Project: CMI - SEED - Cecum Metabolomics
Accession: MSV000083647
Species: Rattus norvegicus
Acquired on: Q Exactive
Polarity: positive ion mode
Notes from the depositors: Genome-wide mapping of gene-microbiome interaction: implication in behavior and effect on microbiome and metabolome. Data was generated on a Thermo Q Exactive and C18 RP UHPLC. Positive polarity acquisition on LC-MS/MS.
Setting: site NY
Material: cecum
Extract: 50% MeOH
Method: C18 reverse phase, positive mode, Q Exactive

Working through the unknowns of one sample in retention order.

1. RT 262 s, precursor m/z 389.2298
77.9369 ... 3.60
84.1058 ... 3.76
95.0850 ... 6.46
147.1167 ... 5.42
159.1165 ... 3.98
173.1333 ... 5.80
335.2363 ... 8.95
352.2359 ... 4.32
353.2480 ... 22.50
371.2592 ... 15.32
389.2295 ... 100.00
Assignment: Ion formula probably C21H34NaO5+. This scan alone may not settle the call.

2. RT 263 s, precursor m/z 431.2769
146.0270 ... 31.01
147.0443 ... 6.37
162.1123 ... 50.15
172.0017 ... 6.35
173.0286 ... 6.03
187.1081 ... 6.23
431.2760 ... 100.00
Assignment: Ion formula probably C24H40NaO5+. This scan alone may not settle the call.

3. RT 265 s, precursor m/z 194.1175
58.0656 ... 21.86 C3H8N+
70.9420 ... 1.75
71.9522 ... 45.29
107.0493 ... 2.38
111.9683 ... 13.75
112.9664 ... 2.58
112.9782 ... 11.43
129.9788 ... 5.46
130.9889 ... 14.82
135.0440 ... 67.14 C8H7O2+
136.0473 ... 1.99
148.9772 ... 2.25
194.1174 ... 100.00 C11H16NO2+ precursor
Assignment: Ion C11H16NO2+, likely [M]+ of C11H16NO2; structure open. Confidence 0.81.
Structure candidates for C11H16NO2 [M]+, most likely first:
(4-carboxyphenyl)methyl-trimethylazanium, C[N+](C)(C)Cc1ccc(C(=O)O)cc1, p=48%
(3-carboxyphenyl)methyl-trimethylazanium, C[N+](C)(C)Cc1cccc(C(=O)O)c1, p=3%
none of these, p=49%

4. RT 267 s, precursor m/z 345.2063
53.9498 ... 2.66
85.0649 ... 100.00 C5H9O+
86.0684 ... 3.48
135.1165 ... 3.68
203.0978 ... 3.35
210.9563 ... 3.54
299.1998 ... 15.53 C20H27O2+
345.2061 ... 13.98 C21H29O4+ precursor
Assignment: [M+H]+ of C21H28O4; best candidate, uncertain: CC(=O)C1CCC2C3CCC4=CC(O)=C(O)C(=O)C4(C)C3CCC12C. Confidence 0.53.
Structure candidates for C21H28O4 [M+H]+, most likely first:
CC(=O)C1CCC2C3CCC4=CC(O)=C(O)C(=O)C4(C)C3CCC12C, p=53%
CC(=O)C1CCC2C3CCC4C(=O)C(=O)CC(=O)C4(C)C3CCC12C, p=5%
none of these, p=42%

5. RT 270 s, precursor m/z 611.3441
79.9984 ... 2.64
108.0808 ... 15.25 C7H10N+
150.0912 ... 39.14 C9H12NO+
168.1020 ... 100.00 C9H14NO2+
192.8926 ... 3.25
233.1653 ... 4.28 C14H21N2O+
275.1748 ... 19.53 C16H23N2O2+
293.1851 ... 47.97 C16H25N2O3+
294.1887 ... 3.74
325.0920 ... 2.82
400.4044 ... 3.00
569.6020 ... 3.45
Assignment: Ion C33H47N4O7+, likely [M+H]+ of C33H46N4O7; structure open. This scan alone may not settle the call. Confidence 0.79.

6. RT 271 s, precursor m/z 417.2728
107.0862 ... 3.98 C8H11+
109.1015 ... 4.34 C8H13+
159.1175 ... 5.06 C12H15+
161.1323 ... 3.31 C12H17+
167.0713 ... 6.38
234.9447 ... 3.54
373.4319 ... 3.85
375.2508 ... 16.21 C21H36NaO4+
376.2559 ... 7.62
417.2721 ... 100.00 C22H38N2NaO4+ precursor
Assignment: Ion C22H38N2NaO4+, likely [M+Na]+ of C22H38N2O4; structure open. This ion alone may not settle the call. Confidence 0.78.

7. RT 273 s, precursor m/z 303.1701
124.0750 ... 4.27 C7H10NO+
148.0756 ... 5.92 C9H10NO+
148.9379 ... 3.63
166.0865 ... 14.78 C9H12NO2+
180.1023 ... 4.88 C10H14NO2+
199.0341 ... 2.97
230.1413 ... 4.78
242.0397 ... 3.49
243.1491 ... 88.57 C15H19N2O+
244.1520 ... 6.29
248.1573 ... 2.98
267.1487 ... 6.20 C17H19N2O+
272.1692 ... 3.23
303.1696 ... 100.00 C17H23N2O3+ precursor
Assignment: [M+H]+ of C17H22N2O3; a weak lead is CCC1=C(C)C(=O)NC1=Cc1[nH]c(C)c(CCC(=O)O)c1C or something close to it. Confidence 0.51.
Structure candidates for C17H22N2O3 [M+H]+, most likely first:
CCC1=C(C)C(=O)NC1=Cc1[nH]c(C)c(CCC(=O)O)c1C, p=29%
CCC1=C(CC)C(=Cc2[nH]cc(CCC(=O)O)c2C)NC1=O, p=5%
CCC1=C(C)C(=O)NC1=Cc1cc(C)c(CCCC(=O)O)[nH]1, p=4%
none of these, p=62%

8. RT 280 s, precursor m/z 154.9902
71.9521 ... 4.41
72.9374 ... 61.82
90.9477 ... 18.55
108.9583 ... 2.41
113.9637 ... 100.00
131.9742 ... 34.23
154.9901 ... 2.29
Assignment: Reads as inorganic or metal-containing ion. Confidence 0.80.

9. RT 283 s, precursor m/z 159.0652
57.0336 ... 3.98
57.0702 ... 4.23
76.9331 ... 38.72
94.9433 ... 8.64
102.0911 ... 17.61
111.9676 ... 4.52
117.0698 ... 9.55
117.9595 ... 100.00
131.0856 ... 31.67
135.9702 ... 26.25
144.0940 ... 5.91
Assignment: Reads as inorganic or metal-containing ion. This scan alone may not settle the call. Confidence 0.78.

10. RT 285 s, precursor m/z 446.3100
75.0265 ... 100.00 C3H7S+
81.0699 ... 3.57
92.0528 ... 23.47 C3H10NS+
147.1170 ... 5.98 C11H15+
159.1173 ... 5.22 C12H15+
161.1323 ... 11.88 C12H17+
173.1320 ... 3.12
271.0270 ... 3.13
319.2391 ... 4.85
337.2533 ... 13.61 C24H33O+
422.8297 ... 4.51
428.2973 ... 6.37 C27H42NOS+
429.3015 ... 4.21
446.3085 ... 33.45 C27H44NO2S+ precursor
Assignment: Ion formula probably C27H44NO2S+. Confidence 0.51.
Structure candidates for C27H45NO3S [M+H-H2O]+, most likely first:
CSCCNC(=O)CCC(C)C1CCC2C3C(=O)CC4CC(O)CCC4(C)C3CCC12C (in silico), p=14%
none of these, p=86%

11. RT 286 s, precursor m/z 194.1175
57.0704 ... 8.04 C4H9+
58.0656 ... 17.76 C3H8N+
70.9420 ... 4.60
71.9522 ... 30.10
109.1013 ... 9.63 C8H13+
111.0805 ... 6.05 C7H11O+
111.9683 ... 22.36
112.9667 ... 6.73
112.9784 ... 12.94
129.9790 ... 9.90
130.9891 ... 15.08
135.0440 ... 59.08 C8H7O2+
149.1326 ... 5.65
194.1175 ... 100.00 C11H16NO2+ precursor
Assignment: Ion C11H16NO2+, likely [M]+ of C11H16NO2; structure open. Confidence 0.79.
Structure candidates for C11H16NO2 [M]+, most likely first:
(4-carboxyphenyl)methyl-trimethylazanium, C[N+](C)(C)Cc1ccc(C(=O)O)cc1, p=48%
(3-carboxyphenyl)methyl-trimethylazanium, C[N+](C)(C)Cc1cccc(C(=O)O)c1, p=3%
none of these, p=49%

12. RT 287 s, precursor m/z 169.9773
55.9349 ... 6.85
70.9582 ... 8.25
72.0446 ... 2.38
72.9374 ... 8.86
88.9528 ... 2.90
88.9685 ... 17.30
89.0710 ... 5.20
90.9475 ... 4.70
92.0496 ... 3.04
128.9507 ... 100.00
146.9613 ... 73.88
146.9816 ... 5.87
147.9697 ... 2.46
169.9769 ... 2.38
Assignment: Reads as inorganic or metal-containing ion. Confidence 0.80.

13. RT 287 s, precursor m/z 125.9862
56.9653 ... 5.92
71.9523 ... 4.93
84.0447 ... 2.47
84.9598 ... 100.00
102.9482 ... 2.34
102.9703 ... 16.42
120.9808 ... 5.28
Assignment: Reads as calcium adduct ion (CaC3H4NO2+). Confidence 0.65.

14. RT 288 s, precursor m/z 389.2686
81.0699 ... 32.74 C6H9+
95.0856 ... 48.27 C7H11+
107.0857 ... 16.78 C8H11+
121.1012 ... 30.86 C9H13+
133.1010 ... 29.74 C10H13+
135.1169 ... 32.76 C10H15+
147.1167 ... 34.67 C11H15+
157.1014 ... 35.50 C12H13+
159.1172 ... 45.34 C12H15+
161.1326 ... 28.83 C12H17+
335.2366 ... 56.84 C24H31O+
353.2474 ... 100.00 C24H33O2+
371.2597 ... 36.18
389.2709 ... 23.36 C24H37O4+ precursor
Assignment: The ion is C24H37O4+. Likely class: Steroids and steroid derivatives. Confidence 1.00.
Structure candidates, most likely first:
CC(CCC(=O)O)C1CCC2C3C(=O)C(O)C4CC(O)CCC4(C)C3CCC12C as [M+H-H2O]+, p=30%
9(11),(5beta)-Cholenic acid-3alpha-ol-12-one, CC(CCC(=O)O)C1CCC2C3CCC4CC(O)CCC4(C)C3=CC(=O)C12C as [M+H]+, p=7%
3beta-Hydroxy-11-oxo-5beta-chol-8-en-24-oic Acid, CC(CCC(=O)O)C1CCC2C3=C(C(=O)CC21C)C1(C)CCC(O)CC1CC3 as [M+H]+, p=5%
3,6-Diketocholanic acid, CC(CCC(=O)O)C1CCC2C3CC(=O)C4CC(=O)CCC4(C)C3CCC12C as [M+H]+, p=4%
none of these, p=54%

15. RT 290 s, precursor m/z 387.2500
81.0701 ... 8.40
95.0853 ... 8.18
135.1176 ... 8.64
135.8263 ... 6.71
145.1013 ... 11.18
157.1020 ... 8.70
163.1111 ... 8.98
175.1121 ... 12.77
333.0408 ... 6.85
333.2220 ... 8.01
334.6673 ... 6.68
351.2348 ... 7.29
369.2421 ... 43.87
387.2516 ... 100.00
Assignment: Ion C22H36NaO4+, likely [M+Na]+ of C22H36O4; structure open.
